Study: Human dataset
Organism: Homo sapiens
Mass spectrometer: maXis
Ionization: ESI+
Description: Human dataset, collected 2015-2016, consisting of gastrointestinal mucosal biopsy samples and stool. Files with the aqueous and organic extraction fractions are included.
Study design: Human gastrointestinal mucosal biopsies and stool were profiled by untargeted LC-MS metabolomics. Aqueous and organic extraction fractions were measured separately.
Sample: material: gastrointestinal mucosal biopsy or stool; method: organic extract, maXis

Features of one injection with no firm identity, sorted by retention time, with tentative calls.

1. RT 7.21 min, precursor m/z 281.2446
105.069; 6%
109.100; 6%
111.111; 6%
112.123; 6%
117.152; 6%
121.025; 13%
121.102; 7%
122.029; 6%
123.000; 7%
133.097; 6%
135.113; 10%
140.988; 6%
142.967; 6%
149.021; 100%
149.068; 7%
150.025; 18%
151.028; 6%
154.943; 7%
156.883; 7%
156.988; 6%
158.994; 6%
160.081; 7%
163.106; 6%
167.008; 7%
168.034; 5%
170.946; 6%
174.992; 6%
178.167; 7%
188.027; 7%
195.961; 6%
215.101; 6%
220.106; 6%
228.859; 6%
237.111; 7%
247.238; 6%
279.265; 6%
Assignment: Fragments with one fitting formula: 109.100 C8H13+.

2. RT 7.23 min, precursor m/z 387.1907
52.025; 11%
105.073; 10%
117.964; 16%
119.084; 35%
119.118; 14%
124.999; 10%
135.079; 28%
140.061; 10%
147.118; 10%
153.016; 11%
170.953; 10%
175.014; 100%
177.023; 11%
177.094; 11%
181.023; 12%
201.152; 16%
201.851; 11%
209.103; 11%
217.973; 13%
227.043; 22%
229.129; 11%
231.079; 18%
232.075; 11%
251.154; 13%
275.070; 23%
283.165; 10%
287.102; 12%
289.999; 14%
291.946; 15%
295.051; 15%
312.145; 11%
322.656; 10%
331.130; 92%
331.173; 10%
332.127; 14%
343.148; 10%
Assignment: Ion C21H27N2O5+, likely [M+H]+ of C21H26N2O5; structure open.

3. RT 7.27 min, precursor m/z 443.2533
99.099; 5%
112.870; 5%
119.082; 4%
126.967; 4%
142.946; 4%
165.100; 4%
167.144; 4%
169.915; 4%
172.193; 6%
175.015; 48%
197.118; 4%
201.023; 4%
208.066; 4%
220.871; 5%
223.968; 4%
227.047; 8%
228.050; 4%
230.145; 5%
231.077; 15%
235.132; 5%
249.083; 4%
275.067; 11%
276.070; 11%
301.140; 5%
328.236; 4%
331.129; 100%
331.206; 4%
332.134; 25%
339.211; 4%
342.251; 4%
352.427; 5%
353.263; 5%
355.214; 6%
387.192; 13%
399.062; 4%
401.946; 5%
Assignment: Best ion formula, uncertain: C25H35N2O5+. This scan alone may not settle the call.

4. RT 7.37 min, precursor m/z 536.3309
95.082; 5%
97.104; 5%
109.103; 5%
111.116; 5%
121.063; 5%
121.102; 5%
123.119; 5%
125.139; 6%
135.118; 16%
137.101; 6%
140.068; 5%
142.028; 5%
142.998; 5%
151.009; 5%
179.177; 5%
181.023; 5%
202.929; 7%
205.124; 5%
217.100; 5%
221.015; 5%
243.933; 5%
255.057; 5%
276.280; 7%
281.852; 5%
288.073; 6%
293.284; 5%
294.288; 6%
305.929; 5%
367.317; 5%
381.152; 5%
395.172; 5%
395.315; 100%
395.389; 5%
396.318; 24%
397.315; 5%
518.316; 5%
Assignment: Best ion formula, uncertain: C26H51NO8P+. Estimated probability 0.76.
Assigned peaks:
  395.315: C24H43O4+ loss of C2H8NO4P
  293.284: C20H37O+
  217.100: C17H13+
  111.116: C8H15+

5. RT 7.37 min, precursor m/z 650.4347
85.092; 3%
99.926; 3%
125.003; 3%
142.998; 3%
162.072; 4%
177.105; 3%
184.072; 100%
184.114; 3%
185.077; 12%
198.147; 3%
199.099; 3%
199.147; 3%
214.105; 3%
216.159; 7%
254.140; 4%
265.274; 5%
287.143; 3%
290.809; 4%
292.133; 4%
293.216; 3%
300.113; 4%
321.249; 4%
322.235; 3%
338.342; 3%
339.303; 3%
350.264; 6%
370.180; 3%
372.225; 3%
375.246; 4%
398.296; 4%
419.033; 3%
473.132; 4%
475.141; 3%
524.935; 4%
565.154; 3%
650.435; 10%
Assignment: Tentatively the lipid PC 25:1;O (C33H64NO9P, [M+H]+). Estimated probability 0.59.
Assigned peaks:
  650.435: precursor
  216.159: C11H22NO3+

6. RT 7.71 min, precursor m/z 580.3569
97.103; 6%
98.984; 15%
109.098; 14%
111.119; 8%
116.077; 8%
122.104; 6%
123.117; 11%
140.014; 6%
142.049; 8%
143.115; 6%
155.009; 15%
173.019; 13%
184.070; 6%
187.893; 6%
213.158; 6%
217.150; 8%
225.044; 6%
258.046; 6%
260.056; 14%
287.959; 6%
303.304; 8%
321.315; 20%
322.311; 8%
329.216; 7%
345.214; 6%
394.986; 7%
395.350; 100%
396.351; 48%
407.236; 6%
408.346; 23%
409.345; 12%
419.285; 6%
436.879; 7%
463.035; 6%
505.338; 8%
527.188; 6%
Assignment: Tentatively the lipid LPS 22:1 (C28H54NO9P, [M+H]+). This scan alone may not settle the call. Estimated probability 0.69.
Assigned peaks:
  409.345: C22H50O4P+ loss of C6H5NO5
  408.346: C25H46NO3+ loss of C3H9O6P
  395.350: C25H47O3+ loss of C3H8NO6P
  321.315: C22H41O+
  303.304: C22H39+
  173.019: C3H10O6P+
  155.009: C3H8O5P+
  142.049: C6H8NO3+
  123.117: C9H15+
  98.984: H4O4P+

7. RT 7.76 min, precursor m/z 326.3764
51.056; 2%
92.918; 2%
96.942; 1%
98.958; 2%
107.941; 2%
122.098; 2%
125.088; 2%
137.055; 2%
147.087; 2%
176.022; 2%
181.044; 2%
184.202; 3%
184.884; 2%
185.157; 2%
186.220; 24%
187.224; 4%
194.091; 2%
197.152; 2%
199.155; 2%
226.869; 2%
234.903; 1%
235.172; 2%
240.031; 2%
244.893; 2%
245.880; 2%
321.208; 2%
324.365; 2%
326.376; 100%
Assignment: Tentatively Didecyl-dimethylammonium, CCCCCCCCCC[N+](C)(C)CCCCCCCCCC or a related isomer (C22H48N, [M]+). Estimated probability 0.58.
Structure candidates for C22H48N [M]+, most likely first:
  Didecyl-dimethylammonium, CCCCCCCCCC[N+](C)(C)CCCCCCCCCC (0.58)
  something else (0.42)
Assigned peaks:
  326.376: precursor
  186.220: C12H28N+ loss of C10H20

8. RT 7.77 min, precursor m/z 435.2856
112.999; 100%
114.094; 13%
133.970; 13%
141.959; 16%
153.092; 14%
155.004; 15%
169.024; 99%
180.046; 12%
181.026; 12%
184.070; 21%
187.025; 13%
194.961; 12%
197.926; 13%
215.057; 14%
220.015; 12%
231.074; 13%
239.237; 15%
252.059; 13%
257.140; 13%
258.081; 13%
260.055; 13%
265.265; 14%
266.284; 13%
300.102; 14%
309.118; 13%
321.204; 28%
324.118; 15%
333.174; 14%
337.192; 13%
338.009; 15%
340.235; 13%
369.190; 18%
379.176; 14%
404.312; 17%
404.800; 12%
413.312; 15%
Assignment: The ion is C22H44O6P+. This scan alone may not settle the call.

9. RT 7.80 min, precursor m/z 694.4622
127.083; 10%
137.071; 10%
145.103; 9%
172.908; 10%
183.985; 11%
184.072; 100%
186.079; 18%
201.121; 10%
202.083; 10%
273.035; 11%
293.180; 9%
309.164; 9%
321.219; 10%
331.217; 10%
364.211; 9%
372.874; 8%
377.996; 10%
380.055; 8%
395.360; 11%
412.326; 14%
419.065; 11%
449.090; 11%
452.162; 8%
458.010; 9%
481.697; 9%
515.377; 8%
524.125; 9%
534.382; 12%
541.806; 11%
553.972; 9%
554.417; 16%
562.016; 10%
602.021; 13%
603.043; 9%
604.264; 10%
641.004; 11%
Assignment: Tentatively the lipid PS 29:0 (C35H68NO10P, [M+H]+).

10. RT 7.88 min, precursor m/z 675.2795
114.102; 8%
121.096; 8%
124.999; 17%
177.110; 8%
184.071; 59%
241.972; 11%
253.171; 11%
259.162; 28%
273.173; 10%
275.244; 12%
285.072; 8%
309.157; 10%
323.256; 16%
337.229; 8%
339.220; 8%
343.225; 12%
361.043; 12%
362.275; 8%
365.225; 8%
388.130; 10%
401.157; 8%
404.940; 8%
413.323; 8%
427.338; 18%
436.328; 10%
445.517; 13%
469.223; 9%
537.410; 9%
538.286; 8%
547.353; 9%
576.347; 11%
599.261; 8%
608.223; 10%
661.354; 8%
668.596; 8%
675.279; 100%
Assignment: Fragments with one fitting formula: 121.096 C4H13N2O2+, 114.102 C5H12N3+.

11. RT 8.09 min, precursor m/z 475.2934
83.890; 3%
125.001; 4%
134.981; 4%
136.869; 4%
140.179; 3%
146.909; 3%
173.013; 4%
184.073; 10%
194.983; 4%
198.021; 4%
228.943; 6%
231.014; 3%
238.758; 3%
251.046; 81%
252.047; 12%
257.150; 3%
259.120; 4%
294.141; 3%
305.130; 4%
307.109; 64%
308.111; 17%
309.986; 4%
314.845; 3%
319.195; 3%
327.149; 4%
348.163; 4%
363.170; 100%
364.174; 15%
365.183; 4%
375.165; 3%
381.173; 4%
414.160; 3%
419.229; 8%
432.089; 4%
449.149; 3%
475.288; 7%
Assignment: [M+H]+ of C28H43O4P; best candidate, uncertain: bis(2,4-ditert-butylphenyl) hydrogen phosphate, CC(C)(C)c1ccc(OP(=O)(O)Oc2ccc(C(C)(C)C)cc2C(C)(C)C)c(C(C)(C)C)c1. This scan alone may not settle the call. Estimated probability 0.52.
Structure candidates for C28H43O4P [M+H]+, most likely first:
  bis(2,4-ditert-butylphenyl) hydrogen phosphate, CC(C)(C)c1ccc(OP(=O)(O)Oc2ccc(C(C)(C)C)cc2C(C)(C)C)c(C(C)(C)C)c1 (0.52)
  something else (0.48)
Assigned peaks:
  363.170: C20H28O4P+ loss of C8H16
  307.109: C16H20O4P+ loss of C12H24
  251.046: C12H12O4P+

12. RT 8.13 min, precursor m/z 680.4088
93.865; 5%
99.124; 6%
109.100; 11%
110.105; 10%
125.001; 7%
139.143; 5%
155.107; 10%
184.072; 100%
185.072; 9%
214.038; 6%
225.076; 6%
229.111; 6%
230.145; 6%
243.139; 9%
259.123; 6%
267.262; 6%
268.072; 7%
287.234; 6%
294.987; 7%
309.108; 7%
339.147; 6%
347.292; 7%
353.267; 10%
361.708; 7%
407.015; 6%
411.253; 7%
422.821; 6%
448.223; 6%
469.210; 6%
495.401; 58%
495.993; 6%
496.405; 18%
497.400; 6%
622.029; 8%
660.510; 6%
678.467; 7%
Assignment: Tentatively the lipid PS 27:1;O (C33H62NO11P, [M+H]+). This scan alone may not settle the call. Estimated probability 0.57.
Assigned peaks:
  495.401: C30H55O5+ loss of C3H8NO6P
  353.267: C21H37O4+
  347.292: C23H39O2+
  309.108: C12H22O7P+
  268.072: C12H15NO4P+
  155.107: C9H15O2+
  109.100: C8H13+

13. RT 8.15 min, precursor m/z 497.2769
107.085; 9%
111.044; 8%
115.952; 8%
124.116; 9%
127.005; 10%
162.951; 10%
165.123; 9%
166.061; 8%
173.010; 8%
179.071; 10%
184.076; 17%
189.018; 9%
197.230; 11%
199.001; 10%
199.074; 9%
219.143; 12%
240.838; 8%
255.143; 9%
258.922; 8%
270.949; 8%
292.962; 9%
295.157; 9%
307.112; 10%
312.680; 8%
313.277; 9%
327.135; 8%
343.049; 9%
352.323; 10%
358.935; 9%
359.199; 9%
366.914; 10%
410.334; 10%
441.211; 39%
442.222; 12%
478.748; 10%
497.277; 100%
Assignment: Fragments with one fitting formula: 165.123 C6H17N2O3+, 111.044 C6H7O2+, 107.085 C8H11+.

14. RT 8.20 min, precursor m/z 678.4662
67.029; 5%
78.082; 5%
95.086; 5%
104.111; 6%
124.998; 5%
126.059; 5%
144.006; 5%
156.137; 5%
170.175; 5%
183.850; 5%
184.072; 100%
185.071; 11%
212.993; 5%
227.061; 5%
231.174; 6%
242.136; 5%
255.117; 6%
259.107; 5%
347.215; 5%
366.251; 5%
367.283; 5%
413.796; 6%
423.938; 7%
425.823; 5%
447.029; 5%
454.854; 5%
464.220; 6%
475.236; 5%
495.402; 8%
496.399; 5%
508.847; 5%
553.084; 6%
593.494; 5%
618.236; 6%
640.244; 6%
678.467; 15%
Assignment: Tentatively the lipid PC 27:1;O (C35H68NO9P, [M+H]+). This scan alone may not settle the call. Estimated probability 0.68.
Assigned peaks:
  678.467: precursor
  496.399: C29H54NO5+ loss of C6H15O4P
  495.402: C30H55O5+ loss of C5H14NO4P
  367.283: C22H39O4+
  259.107: C12H20O4P+
  255.117: C20H15+
  231.174: C16H23O+
  156.137: C9H18NO+
  144.006: CH7NO5P+
  124.998: C2H6O4P+
  95.086: C7H11+

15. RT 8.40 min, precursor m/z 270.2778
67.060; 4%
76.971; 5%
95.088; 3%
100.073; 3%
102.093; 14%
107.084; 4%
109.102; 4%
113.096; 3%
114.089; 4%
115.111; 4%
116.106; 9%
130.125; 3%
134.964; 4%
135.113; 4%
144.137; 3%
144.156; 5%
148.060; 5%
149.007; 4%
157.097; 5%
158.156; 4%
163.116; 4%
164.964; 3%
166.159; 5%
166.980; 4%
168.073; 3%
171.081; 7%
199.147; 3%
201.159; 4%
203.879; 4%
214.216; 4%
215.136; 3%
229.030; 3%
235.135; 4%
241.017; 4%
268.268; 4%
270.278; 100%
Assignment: Best ion formula, uncertain: C17H36NO+.

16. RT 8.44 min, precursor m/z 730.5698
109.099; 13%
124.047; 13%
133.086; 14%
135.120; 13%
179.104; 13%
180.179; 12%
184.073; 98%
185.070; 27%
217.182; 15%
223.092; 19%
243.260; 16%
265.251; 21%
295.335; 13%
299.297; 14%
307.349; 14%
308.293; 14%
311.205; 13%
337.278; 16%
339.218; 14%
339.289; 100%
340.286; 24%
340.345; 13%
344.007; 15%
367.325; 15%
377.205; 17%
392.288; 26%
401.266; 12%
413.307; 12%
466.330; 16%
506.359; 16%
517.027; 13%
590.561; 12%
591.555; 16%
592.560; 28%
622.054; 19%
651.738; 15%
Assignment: Best ion formula, uncertain: C41H81NO7P+. This scan alone may not settle the call.
